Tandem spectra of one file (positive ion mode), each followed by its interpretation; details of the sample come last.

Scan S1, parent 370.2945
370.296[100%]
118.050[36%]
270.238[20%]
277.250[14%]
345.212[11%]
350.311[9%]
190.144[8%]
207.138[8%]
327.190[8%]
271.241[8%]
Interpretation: Best ion formula, uncertain: C21H40NO4+. RT 325 s.

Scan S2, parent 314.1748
314.175[100%] <precursor>
312.160[39%]
227.069[38%] <C14H11O3+>
131.049[31%] <C9H7O+>
161.060[23%] <C10H9O2+>
112.075[19%] <C6H10NO+>
169.065[19%] <C12H9O+>
141.069[16%] <C11H9+>
138.091[10%] <C8H12NO+>
86.095[7%] <C5H12N+>
Interpretation: Composition C19H24NO3+; not identified further. A better scan would help confirm this. (p = 0.97). RT 323 s.

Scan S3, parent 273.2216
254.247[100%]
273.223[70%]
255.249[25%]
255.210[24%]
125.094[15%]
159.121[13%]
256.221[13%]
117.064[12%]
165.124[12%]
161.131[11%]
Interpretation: Best ion formula, uncertain: C19H29O+. Some main peaks are unassigned, so the spectrum may be mixed. RT 319 s.

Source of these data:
Organism or sample type: Homo sapiens
MS platform: maXis impact HD
Material: stool (fecal swab)
Method: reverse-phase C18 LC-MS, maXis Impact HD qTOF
Extract: 90% ethanol-water
Title: American Gut Phase 1 - Metabolomics
